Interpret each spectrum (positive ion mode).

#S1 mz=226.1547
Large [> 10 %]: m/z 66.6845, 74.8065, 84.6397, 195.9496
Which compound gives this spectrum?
Ion formula C11H20N3O2+; adduct and structure open. A better scan would help confirm this. Some main peaks are unassigned, so the spectrum may be mixed. The spectrum may be mixed. tR 155 s. Energy setting: 50.

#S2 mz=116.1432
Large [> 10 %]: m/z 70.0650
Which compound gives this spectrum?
Ion formula probably C7H18N+. Some main peaks are unassigned, so the spectrum may be mixed. The spectrum may be mixed. tR 166 s. Energy setting: 50.

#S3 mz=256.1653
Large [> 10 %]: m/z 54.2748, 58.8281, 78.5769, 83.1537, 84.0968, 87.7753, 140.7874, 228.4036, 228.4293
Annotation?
Ion formula C12H22N3O3+; adduct and structure open. A better scan would help confirm this. Some main peaks are unassigned, so the spectrum may be mixed. tR 154 s. Energy setting: 50.

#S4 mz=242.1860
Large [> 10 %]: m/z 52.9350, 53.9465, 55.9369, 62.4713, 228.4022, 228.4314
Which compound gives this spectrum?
Ion formula C12H24N3O2+; adduct and structure open. A better scan would help confirm this. Some main peaks are unassigned, so the spectrum may be mixed. The spectrum may be mixed. tR 162 s. Energy setting: 50.

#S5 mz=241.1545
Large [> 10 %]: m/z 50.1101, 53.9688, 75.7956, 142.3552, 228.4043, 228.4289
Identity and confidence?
Ion formula C12H21N2O3+; adduct and structure open. A better scan would help confirm this. Some main peaks are unassigned, so the spectrum may be mixed. tR 165 s. Energy setting: 50.

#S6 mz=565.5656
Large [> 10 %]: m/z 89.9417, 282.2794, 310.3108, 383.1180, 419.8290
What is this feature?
Ion formula probably C36H73N2O2+. tR 159 s. Energy setting: 50.
Structure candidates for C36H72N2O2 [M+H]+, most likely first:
  0.18 N-[2-(hexadecanoylamino)ethyl]octadecanamide, CCCCCCCCCCCCCCCCCC(=O)NCCNC(=O)CCCCCCCCCCCCCCC
  0.82 not listed
Peak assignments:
  282.2794: C18H36NO+
  310.3108: C20H40NO+

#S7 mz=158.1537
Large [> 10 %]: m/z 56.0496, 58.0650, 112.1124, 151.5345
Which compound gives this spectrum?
Ion C9H20NO+, likely [M+H]+ of C9H19NO; structure open. The spectrum may be mixed. tR 158 s. Energy setting: 50.
Peak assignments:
  56.0496: C3H6N+ (loss of C6H14O)
  58.0650: C3H8N+ (loss of C6H12O)
  112.1124: C7H14N+ (loss of C2H6O)

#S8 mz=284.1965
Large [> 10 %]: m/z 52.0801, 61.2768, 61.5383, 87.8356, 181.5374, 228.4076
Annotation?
Ion formula probably C14H26N3O3+. Another ion of the same compound would help confirm this. Some main peaks are unassigned, so the spectrum may be mixed. tR 165 s. Energy setting: 50.

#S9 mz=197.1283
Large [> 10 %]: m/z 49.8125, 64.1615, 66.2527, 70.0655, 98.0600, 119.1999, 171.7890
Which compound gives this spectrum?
Ion C10H17N2O2+, likely [M+H]+ of C10H16N2O2; structure open. Some main peaks are unassigned, so the spectrum may be mixed. tR 163 s. Energy setting: 50.

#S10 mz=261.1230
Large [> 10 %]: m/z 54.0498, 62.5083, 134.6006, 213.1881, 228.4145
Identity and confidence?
Ion formula C14H17N2O3+; adduct and structure open. A better scan would help confirm this. Some main peaks are unassigned, so the spectrum may be mixed. tR 162 s. Energy setting: 50.

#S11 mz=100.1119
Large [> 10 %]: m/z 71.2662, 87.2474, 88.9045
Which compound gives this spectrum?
Ion formula probably C6H14N+. May be an in-source fragment. The spectrum may be mixed. tR 157 s. Energy setting: 50.

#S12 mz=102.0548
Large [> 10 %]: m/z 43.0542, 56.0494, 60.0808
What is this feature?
Ion C4H8NO2+, likely [M+H]+ of C4H7NO2; structure open. The spectrum may be mixed. tR 160 s. Energy setting: 50.
Peak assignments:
  43.0542: C3H7+ (loss of CHNO2)
  56.0494: C3H6N+ (loss of CH2O2)

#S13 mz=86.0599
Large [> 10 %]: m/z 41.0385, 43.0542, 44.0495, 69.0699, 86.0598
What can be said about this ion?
Ion C4H8NO+, likely [M+H]+ of C4H7NO; structure open. The spectrum may be mixed. tR 153 s. Energy setting: 50.
Structure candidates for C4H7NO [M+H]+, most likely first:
  0.10 pyrrolidin-3-one, O=C1CCNC1
  0.03 2-methylazetidin-3-one, CC1NCC1=O
  0.87 not listed
Peak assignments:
  41.0385: C3H5+ (loss of CH3NO)
  43.0542: C3H7+ (loss of HNCO)
  44.0495: C2H6N+ (loss of C2H2O)
  86.0598: C4H8NO+ precursor

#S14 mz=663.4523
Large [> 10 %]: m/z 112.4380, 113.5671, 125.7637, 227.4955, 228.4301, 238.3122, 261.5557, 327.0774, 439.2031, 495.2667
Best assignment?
Ion formula C42H64O4P+; adduct and structure open. A better scan would help confirm this. Some main peaks are unassigned, so the spectrum may be mixed. tR 159 s. Energy setting: 50.

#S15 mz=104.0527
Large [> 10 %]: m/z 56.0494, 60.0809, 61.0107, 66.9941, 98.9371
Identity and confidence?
Ion C4H10NS+, likely [M+H]+ of C4H9NS; structure open. The spectrum may be mixed. tR 159 s. Energy setting: 50.
Peak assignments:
  56.0494: C3H6N+ (loss of CH4S)
  60.0809: C3H10N+ (loss of CS)
  61.0107: C2H5S+ (loss of C2H5N)

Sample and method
MS platform: Thermo Orbitrap Exploris 240
Run type: blank
Run details: material: Bacterial cells
Study: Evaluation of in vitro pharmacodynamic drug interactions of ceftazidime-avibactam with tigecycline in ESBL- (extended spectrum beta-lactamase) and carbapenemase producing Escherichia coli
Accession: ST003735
